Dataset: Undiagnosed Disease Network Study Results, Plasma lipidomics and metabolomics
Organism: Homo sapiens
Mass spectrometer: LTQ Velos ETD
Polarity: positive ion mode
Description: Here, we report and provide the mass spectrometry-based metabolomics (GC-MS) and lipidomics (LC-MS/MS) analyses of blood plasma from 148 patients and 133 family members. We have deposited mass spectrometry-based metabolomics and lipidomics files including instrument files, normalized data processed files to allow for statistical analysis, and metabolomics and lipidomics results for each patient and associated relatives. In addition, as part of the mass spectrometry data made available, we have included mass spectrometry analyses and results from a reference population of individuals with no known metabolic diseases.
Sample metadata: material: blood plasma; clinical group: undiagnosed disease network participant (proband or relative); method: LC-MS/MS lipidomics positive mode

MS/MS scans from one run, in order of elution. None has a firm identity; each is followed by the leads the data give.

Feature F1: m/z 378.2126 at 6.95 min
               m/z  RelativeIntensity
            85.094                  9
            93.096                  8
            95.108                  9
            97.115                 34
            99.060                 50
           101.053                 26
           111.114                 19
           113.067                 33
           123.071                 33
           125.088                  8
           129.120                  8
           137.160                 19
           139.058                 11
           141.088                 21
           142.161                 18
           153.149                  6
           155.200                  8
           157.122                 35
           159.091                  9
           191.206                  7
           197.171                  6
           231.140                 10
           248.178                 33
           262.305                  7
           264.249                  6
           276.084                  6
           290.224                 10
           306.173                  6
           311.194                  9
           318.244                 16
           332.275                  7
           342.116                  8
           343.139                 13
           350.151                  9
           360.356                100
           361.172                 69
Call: Best ion formula, uncertain: C17H32NO8+. This scan alone may not settle the call.

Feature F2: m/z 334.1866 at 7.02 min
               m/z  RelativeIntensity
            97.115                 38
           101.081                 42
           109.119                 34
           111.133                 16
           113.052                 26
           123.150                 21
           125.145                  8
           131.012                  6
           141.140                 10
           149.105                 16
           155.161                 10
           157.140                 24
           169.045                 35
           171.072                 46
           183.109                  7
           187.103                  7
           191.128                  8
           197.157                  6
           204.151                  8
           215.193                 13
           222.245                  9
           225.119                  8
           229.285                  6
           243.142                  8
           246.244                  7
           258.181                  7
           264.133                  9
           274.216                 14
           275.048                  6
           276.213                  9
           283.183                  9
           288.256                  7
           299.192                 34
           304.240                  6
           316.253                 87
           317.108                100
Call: Best ion formula, uncertain: C15H28NO7+. This scan alone may not settle the call.

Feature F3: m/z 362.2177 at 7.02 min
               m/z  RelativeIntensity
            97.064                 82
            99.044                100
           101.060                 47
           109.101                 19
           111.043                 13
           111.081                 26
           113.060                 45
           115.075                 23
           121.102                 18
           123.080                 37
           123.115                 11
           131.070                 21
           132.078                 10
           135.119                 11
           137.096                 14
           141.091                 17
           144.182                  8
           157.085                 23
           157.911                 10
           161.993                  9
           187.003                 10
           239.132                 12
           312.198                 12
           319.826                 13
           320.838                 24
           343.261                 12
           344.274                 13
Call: Ion C17H32NO7+, likely [M+NH4]+ of C17H28O7; structure open.
Peak assignments: m/z 97.064 C6H9O+; m/z 99.044 C5H7O2+; m/z 101.060 C5H9O2+; m/z 109.101 C8H13+; m/z 111.043 C6H7O2+; m/z 111.081 C7H11O+; m/z 113.060 C6H9O2+; m/z 115.075 C6H11O2+; m/z 121.102 C9H13+; m/z 123.080 C8H11O+; m/z 131.070 C6H11O3+; m/z 137.096 C9H13O+; m/z 141.091 C8H13O2+; m/z 157.085 C8H13O3+

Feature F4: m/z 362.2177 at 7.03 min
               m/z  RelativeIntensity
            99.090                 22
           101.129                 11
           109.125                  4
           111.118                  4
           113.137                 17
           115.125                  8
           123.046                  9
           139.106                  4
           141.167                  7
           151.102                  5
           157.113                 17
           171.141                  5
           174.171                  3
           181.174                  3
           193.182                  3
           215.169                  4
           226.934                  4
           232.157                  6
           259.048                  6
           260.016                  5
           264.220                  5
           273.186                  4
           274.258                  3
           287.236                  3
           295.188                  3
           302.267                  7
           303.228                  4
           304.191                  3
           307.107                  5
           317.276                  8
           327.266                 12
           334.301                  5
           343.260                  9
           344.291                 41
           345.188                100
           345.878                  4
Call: The ion is C17H32NO7+. This scan alone may not settle the call.

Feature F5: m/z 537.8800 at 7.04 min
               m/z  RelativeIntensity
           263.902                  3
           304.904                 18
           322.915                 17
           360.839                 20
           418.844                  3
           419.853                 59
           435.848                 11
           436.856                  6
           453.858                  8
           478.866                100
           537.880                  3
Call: Likely inorganic or metal-containing ion.

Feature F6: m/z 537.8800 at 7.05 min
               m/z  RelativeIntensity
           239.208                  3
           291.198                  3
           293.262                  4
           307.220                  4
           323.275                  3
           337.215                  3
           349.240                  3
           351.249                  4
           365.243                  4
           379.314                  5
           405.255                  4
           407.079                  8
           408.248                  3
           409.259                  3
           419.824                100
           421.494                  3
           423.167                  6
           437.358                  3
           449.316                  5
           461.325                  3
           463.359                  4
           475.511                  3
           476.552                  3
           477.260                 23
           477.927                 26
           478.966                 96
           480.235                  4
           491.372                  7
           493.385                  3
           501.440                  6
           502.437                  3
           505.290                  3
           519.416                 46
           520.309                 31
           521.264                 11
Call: Likely inorganic or metal-containing ion. This scan alone may not settle the call.

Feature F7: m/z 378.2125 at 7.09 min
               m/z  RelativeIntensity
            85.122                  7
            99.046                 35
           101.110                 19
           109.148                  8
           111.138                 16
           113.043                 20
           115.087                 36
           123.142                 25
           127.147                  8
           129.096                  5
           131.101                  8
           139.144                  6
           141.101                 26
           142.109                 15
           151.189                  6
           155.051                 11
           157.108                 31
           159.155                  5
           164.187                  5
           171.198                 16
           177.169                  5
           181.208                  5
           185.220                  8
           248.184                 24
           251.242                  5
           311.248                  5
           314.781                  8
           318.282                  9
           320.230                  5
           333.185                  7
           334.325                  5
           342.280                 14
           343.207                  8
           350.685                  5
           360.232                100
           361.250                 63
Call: Best ion formula, uncertain: C17H32NO8+. This scan alone may not settle the call.

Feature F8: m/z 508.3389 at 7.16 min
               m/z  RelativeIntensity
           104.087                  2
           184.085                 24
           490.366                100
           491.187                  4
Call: Best ion formula, uncertain: C25H51NO7P+. This scan alone may not settle the call. Much of the strong signal is not assigned to this ion.

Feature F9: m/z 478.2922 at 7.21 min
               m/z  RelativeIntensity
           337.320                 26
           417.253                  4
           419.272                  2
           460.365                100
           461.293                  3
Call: The ion is C23H45NO7P+. This scan alone may not settle the call. Much of the strong signal is not assigned to this ion.

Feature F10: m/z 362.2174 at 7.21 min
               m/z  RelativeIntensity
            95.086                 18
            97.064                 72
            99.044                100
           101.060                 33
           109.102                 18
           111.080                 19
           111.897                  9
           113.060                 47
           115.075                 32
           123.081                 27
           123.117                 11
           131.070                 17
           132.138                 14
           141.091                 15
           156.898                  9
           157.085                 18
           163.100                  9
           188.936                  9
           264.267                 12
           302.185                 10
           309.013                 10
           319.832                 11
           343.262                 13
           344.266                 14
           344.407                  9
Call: Ion C17H32NO7+, likely [M+NH4]+ of C17H28O7; structure open.
Peak assignments: m/z 95.086 C7H11+; m/z 97.064 C6H9O+; m/z 99.044 C5H7O2+; m/z 101.060 C5H9O2+; m/z 109.102 C8H13+; m/z 111.080 C7H11O+; m/z 113.060 C6H9O2+; m/z 115.075 C6H11O2+; m/z 123.081 C8H11O+; m/z 123.117 C9H15+; m/z 131.070 C6H11O3+; m/z 141.091 C8H13O2+; m/z 157.085 C8H13O3+

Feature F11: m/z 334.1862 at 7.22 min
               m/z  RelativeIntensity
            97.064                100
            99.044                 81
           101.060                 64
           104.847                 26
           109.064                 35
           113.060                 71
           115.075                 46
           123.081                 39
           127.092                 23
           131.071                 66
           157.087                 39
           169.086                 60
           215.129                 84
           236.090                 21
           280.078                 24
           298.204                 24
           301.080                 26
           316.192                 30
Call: Ion C15H28NO7+, likely [M+NH4]+ of C15H24O7; structure open. This scan alone may not settle the call.
Peak assignments: m/z 97.064 C6H9O+; m/z 99.044 C5H7O2+; m/z 101.060 C5H9O2+; m/z 109.064 C7H9O+; m/z 113.060 C6H9O2+; m/z 115.075 C6H11O2+; m/z 123.081 C8H11O+; m/z 131.071 C6H11O3+; m/z 157.087 C8H13O3+; m/z 169.086 C9H13O3+

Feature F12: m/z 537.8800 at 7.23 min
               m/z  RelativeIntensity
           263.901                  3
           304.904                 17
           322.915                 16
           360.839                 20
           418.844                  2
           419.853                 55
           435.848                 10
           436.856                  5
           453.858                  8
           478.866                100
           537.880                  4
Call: Likely inorganic or metal-containing ion.

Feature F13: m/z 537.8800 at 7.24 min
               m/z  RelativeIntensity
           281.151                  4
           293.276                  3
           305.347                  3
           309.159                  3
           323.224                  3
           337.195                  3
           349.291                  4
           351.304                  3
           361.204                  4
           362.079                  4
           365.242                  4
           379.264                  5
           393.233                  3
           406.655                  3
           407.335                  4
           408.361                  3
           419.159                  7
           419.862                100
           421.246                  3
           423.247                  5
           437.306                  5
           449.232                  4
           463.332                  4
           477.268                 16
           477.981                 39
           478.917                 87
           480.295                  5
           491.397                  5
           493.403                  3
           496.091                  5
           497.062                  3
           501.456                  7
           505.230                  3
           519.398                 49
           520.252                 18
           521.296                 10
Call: Likely inorganic or metal-containing ion. This scan alone may not settle the call.

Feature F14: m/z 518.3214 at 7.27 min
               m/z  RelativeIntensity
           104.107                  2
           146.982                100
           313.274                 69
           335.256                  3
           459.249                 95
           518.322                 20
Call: A weak lead: LPC 16:0, C24H50NO7P, [M+Na]+.
Peak assignments: m/z 146.982 C2H5NaO4P+; m/z 313.274 C19H37O3+; m/z 459.249 C21H41NaO7P+; m/z 518.322 C24H50NNaO7P+ precursor

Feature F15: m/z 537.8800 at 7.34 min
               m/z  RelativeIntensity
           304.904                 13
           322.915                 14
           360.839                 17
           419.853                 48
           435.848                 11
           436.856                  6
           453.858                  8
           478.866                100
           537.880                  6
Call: Likely inorganic or metal-containing ion.

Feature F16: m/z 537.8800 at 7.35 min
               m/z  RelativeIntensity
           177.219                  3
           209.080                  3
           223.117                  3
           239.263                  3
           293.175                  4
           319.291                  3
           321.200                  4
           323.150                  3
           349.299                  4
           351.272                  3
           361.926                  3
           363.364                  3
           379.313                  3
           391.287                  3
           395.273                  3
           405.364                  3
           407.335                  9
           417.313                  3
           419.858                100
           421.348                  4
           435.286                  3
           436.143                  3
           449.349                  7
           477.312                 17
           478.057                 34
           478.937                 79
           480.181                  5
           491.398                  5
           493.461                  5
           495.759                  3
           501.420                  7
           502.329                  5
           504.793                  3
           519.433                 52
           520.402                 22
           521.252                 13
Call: Likely inorganic or metal-containing ion. This scan alone may not settle the call.
